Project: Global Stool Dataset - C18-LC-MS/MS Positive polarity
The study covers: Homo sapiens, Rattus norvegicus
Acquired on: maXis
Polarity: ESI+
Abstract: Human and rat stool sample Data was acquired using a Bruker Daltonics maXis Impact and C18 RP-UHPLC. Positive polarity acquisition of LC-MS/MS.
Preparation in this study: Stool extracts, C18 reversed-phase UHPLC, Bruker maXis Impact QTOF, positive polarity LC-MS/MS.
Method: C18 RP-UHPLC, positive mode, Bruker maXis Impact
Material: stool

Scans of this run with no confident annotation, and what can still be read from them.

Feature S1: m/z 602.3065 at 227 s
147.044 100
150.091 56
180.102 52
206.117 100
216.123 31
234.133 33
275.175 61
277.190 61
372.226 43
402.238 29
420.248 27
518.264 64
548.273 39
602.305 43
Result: Neutral losses: 3 H2O to 548.273. Ranked ion formulas (unconfirmed): C36H44NO7+ (score 0.17, explains 100%); C31H44N3O9+ (score 0.09, explains 100%).

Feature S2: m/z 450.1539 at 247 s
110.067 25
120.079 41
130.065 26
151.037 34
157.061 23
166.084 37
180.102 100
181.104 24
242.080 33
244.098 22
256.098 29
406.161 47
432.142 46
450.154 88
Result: Best ion formula, uncertain: C25H24NO7+. This scan alone may not settle the call.
Peaks: m/z 450.154 C25H24NO7+ (precursor); m/z 432.142 C25H22NO6+ (loss of H2O); m/z 406.161 C24H24NO5+ (loss of CO2); m/z 256.098 C15H14NO3+; m/z 244.098 C14H14NO3+; m/z 242.080 C14H12NO3+; m/z 180.102 C10H14NO2+; m/z 151.037 C8H7O3+; m/z 130.065 C9H8N+; m/z 120.079 C8H10N+

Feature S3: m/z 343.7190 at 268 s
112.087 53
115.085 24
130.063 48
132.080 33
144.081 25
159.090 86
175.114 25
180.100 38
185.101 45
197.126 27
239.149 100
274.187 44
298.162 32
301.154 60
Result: Fragments with one fitting formula: 115.085 C5H11N2O+.

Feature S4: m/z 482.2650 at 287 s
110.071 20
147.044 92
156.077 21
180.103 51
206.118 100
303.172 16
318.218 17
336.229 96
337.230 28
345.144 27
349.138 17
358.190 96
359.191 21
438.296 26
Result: No confident match or formula.

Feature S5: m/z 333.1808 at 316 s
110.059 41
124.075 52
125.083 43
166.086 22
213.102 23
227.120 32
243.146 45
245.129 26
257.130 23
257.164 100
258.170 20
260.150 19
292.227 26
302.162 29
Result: Ion C18H25N2O4+, likely [M+H]+ of C18H24N2O4; structure open. This scan alone may not settle the call.
Peaks: m/z 257.164 C16H21N2O+ (loss of C2H4O3); m/z 257.130 C15H17N2O2+ (loss of C3H8O2); m/z 245.129 C14H17N2O2+ (loss of C4H8O2); m/z 227.120 C14H15N2O+; m/z 213.102 C13H13N2O+; m/z 166.086 C9H12NO2+; m/z 124.075 C7H10NO+; m/z 110.059 C6H8NO+

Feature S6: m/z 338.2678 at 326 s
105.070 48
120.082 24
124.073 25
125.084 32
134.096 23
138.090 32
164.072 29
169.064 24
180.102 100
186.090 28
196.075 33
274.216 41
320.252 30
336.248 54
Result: Best ion formula, uncertain: C20H36NO3+.
Peaks: m/z 274.216 C18H28NO+ (loss of C2H8O2); m/z 180.102 C10H14NO2+; m/z 164.072 C9H10NO2+; m/z 138.090 C8H12NO+; m/z 134.096 C9H12N+; m/z 120.082 C8H10N+; m/z 105.070 C8H9+

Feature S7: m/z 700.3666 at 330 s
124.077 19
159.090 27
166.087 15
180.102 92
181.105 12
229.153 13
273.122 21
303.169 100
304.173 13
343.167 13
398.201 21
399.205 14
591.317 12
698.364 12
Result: Unassigned.

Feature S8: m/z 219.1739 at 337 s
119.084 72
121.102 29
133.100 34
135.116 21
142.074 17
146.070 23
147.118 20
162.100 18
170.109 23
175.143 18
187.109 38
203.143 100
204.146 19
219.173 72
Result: Ion formula C15H23O+; adduct and structure open.

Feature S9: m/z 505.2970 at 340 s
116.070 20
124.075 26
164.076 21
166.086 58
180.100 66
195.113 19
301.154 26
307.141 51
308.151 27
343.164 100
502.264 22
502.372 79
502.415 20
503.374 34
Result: Fragments with one fitting formula: 116.070 C5H10NO2+.

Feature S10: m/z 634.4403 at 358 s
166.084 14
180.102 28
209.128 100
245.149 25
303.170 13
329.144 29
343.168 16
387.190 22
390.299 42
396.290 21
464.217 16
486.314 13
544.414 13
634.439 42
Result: Not annotated.

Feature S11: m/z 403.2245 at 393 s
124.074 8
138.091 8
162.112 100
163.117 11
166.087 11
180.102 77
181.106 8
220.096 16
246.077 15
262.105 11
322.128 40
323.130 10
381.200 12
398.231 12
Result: Ranked ion formulas (unconfirmed): C22H31N2O5+ (score 0.16, explains 82%).

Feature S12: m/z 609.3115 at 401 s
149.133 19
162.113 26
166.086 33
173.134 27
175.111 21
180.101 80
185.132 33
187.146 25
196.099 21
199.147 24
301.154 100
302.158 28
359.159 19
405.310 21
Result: Best ion formula, uncertain: C33H45N4O5S+. This ion alone may not settle the call.
Peaks: m/z 199.147 C15H19+; m/z 185.132 C14H17+; m/z 180.101 C10H14NO2+; m/z 175.111 C12H15O+; m/z 173.134 C13H17+; m/z 166.086 C9H12NO2+; m/z 162.113 C7H16NO3+; m/z 149.133 C11H17+

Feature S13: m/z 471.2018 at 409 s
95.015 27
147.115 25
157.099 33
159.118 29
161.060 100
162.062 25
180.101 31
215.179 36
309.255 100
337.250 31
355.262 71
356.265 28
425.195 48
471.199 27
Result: Best ion formula, uncertain: C26H31O8+.
Peaks: m/z 471.199 C26H31O8+ (precursor); m/z 425.195 C25H29O6+ (loss of CH2O2); m/z 215.179 C16H23+; m/z 161.060 C10H9O2+; m/z 159.118 C12H15+; m/z 157.099 C12H13+

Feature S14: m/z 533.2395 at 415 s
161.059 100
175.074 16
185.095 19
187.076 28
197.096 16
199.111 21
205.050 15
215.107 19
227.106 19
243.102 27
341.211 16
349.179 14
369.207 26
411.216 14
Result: [M+H]+ of C28H36O10; a weak lead is Nomilinic acid, CC(=O)OC(CC(=O)O)C1(C)C(C(C)(C)O)CC(=O)C2(C)C1CCC1(C)C(c3ccoc3)OC(=O)C3OC312 or something close to it.
Peaks: m/z 411.216 C25H31O5+; m/z 369.207 C23H29O4+; m/z 349.179 C23H25O3+; m/z 341.211 C22H29O3+; m/z 243.102 C15H15O3+; m/z 227.106 C15H15O2+; m/z 215.107 C14H15O2+; m/z 205.050 C11H9O4+; m/z 199.111 C14H15O+; m/z 197.096 C14H13O+; m/z 187.076 C12H11O2+; m/z 185.095 C13H13O+; m/z 175.074 C11H11O2+; m/z 161.059 C10H9O2+
Possible structures for C28H36O10 [M+H]+ (probability): Nomilinic acid, CC(=O)OC(CC(=O)O)C1(C)C(C(C)(C)O)CC(=O)C2(C)C1CCC1(C)C(c3ccoc3)OC(=O)C3OC312, p=35%; CC(=O)OC(C)(C)C1C(=O)CC2(C)C(CCC3(C)C(c4ccoc4)OC(=O)C4OC432)C1(C)C(O)CC(=O)O, p=6%; CC(=O)OC1CC2C(C)(C)OC(=O)CC(O)C2(C)C2C(O)CC3(C)C(c4ccoc4)OC(=O)C4OC43C12C, p=5%; something else, p=54%

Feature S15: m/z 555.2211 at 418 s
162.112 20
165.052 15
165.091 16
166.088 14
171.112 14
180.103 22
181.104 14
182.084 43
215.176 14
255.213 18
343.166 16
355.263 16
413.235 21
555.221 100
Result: Ion formula C28H36NaO10+; adduct and structure open. This ion alone may not settle the call.

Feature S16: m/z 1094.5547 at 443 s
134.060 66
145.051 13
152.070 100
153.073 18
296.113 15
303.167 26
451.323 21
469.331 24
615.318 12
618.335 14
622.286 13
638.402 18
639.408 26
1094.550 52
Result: Ion C55H84NO21+, likely [M+H]+ of C55H83NO21; structure open. Class: Prenol lipids.
Peaks: m/z 1094.550 C55H84NO21+ (precursor); m/z 638.402 C38H56NO7+; m/z 618.335 C26H52NO15+; m/z 469.331 C30H45O4+; m/z 296.113 C14H18NO6+; m/z 152.070 C8H10NO2+; m/z 145.051 C6H9O4+; m/z 134.060 C8H8NO+
Possible structures for C55H83NO21 [M+H]+ (probability): avenacin A-1, CNc1ccccc1C(=O)OC1CC2(C)C(O)CC3(C)C4(C)CCC5C(C)(CO)C(OC6OCC(OC7OC(CO)C(O)C(O)C7O)C(O)C6OC6OC(CO)C(O)C(O)C6O)CCC5(C)C4CC4OC43C2CC1(C)C=O, p=44%; CNc1ccc(C(=O)OC2CC3(C)CCC4(C)C5(C)CCC6C(C)(CO)C(OC7OCC(OC8OC(CO)C(O)C(O)C8O)C(O)C7OC7OC(CO)C(O)C(O)C7O)CCC6(C)C5CC5OC54C3(O)CC2(C)C=O)cc1, p=9%; CNc1ccccc1C(=O)OC1CC2(C)CCC3(C)C4(C)CCC5C(C)(CO)C(OC6OCC(OC7OC(CO)C(O)C(O)C7O)C(O)C6OC6OC(CO)C(O)C(O)C6O)CCC5(C)C4CC4OC43C2(O)CC1(C)C=O, p=7%; something else, p=40%

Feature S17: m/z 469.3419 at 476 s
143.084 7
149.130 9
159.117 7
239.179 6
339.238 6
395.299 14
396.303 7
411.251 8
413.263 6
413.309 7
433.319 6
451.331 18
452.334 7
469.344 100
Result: Neutral losses: H2O to 451.331, 2 H2O to 433.319.

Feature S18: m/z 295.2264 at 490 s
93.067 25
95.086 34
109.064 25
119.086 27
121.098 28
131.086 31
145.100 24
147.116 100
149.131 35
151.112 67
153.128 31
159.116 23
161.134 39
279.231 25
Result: Best ion formula, uncertain: C18H31O3+.
Peaks: m/z 161.134 C12H17+; m/z 159.116 C12H15+; m/z 153.128 C10H17O+; m/z 151.112 C10H15O+; m/z 149.131 C11H17+; m/z 147.116 C11H15+; m/z 145.100 C11H13+; m/z 131.086 C10H11+; m/z 119.086 C9H11+; m/z 109.064 C7H9O+; m/z 95.086 C7H11+

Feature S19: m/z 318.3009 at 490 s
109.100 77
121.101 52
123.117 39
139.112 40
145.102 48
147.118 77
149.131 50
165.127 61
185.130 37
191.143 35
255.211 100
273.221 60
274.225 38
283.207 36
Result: Best ion formula, uncertain: C18H40NO3+. This ion alone may not settle the call. Some main peaks are unassigned, so the spectrum may be mixed.

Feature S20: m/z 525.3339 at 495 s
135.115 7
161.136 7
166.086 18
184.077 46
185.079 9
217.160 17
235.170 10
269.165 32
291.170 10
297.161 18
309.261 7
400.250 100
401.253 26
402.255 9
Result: Ranked ion formulas (unconfirmed): C31H45N2O5+ (score 0.11, explains 97%).

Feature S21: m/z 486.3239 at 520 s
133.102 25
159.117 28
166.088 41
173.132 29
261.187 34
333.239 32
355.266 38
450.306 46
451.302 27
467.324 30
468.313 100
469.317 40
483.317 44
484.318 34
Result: Best ion formula, uncertain: C29H44NO5+.
Peaks: m/z 468.313 C29H42NO4+ (loss of H2O); m/z 355.266 C24H35O2+; m/z 333.239 C21H33O3+; m/z 261.187 C17H25O2+; m/z 173.132 C13H17+; m/z 166.088 C9H12NO2+; m/z 159.117 C12H15+; m/z 133.102 C10H13+

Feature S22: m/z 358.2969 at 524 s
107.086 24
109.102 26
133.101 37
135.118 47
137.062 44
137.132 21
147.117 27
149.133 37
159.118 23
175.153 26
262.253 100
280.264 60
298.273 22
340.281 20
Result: Best ion formula, uncertain: C20H40NO4+.
Peaks: m/z 340.281 C20H38NO3+ (loss of H2O); m/z 298.273 C18H36NO2+ (loss of C2H4O2); m/z 280.264 C18H34NO+ (loss of C2H6O3); m/z 262.253 C18H32N+ (loss of C2H8O4); m/z 159.118 C12H15+; m/z 149.133 C11H17+; m/z 147.117 C11H15+; m/z 137.132 C10H17+; m/z 135.118 C10H15+; m/z 133.101 C10H13+; m/z 109.102 C8H13+; m/z 107.086 C8H11+

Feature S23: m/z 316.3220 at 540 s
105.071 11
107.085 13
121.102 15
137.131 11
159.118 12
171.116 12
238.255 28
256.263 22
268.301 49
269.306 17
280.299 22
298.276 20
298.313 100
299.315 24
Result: Best ion formula, uncertain: C19H42NO2+.
Peaks: m/z 298.313 C19H40NO+ (loss of H2O); m/z 280.299 C19H38N+ (loss of 2 H2O); m/z 268.301 C18H38N+ (loss of CH4O2); m/z 256.263 C16H34NO+ (loss of C3H8O); m/z 238.255 C16H32N+ (loss of C3H10O2); m/z 137.131 C10H17+; m/z 121.102 C9H13+; m/z 107.085 C8H11+

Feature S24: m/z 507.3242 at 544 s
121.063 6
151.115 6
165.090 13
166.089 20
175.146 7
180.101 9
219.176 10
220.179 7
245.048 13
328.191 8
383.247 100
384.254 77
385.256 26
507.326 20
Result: Ranked ion formulas (unconfirmed): C31H43N2O4+ (score 0.13, explains 90%).

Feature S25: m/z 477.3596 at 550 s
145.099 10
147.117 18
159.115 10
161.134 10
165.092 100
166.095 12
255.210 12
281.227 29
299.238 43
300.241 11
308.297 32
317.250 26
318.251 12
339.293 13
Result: Best ion formula, uncertain: C29H49O5+.
Peaks: m/z 339.293 C21H39O3+; m/z 317.250 C21H33O2+; m/z 299.238 C21H31O+; m/z 255.210 C19H27+; m/z 165.092 C10H13O2+; m/z 161.134 C12H17+; m/z 159.115 C12H15+; m/z 147.117 C11H15+

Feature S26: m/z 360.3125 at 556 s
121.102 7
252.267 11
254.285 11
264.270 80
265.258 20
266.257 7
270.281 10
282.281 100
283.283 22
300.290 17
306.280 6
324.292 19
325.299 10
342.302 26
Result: Tentatively the lipid Cer 20:0;O3 (C20H41NO4, [M+H]+).
Peaks: m/z 342.302 C20H40NO3+ (loss of H2O); m/z 324.292 C20H38NO2+ (loss of 2 H2O); m/z 306.280 C20H36NO+ (loss of 3 H2O); m/z 300.290 C18H38NO2+ (loss of C2H4O2); m/z 282.281 C18H36NO+ (loss of C2H6O3); m/z 270.281 C17H36NO+ (loss of C3H6O3); m/z 264.270 C18H34N+ (loss of C2H8O4); m/z 254.285 C17H36N+; m/z 252.267 C17H34N+; m/z 121.102 C9H13+

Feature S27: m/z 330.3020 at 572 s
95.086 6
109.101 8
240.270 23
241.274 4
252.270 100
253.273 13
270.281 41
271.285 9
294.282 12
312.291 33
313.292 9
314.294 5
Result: Likely the lipid Cer 19:0;O2 (C19H39NO3, [M+H]+).
Peaks: m/z 312.291 C19H38NO2+ (loss of H2O); m/z 294.282 C19H36NO+ (loss of 2 H2O); m/z 270.281 C17H36NO+ (loss of C2H4O2); m/z 252.270 C17H34N+ (loss of C2H6O3); m/z 240.270 C16H34N+ (loss of C3H6O3); m/z 109.101 C8H13+; m/z 95.086 C7H11+

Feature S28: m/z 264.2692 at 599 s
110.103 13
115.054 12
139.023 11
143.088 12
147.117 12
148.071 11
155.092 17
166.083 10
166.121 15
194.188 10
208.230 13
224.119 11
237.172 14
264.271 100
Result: Ion formula C18H34N+; adduct and structure open. May be an in-source fragment. Some main peaks are unassigned, so the spectrum may be mixed.

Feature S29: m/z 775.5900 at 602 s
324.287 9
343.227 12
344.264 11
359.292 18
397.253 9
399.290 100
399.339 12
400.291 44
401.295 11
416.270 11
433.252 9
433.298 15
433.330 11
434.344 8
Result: Best ion formula, uncertain: C48H80NaO6+. This scan alone may not settle the call.
Peaks: m/z 433.252 C23H38NaO6+
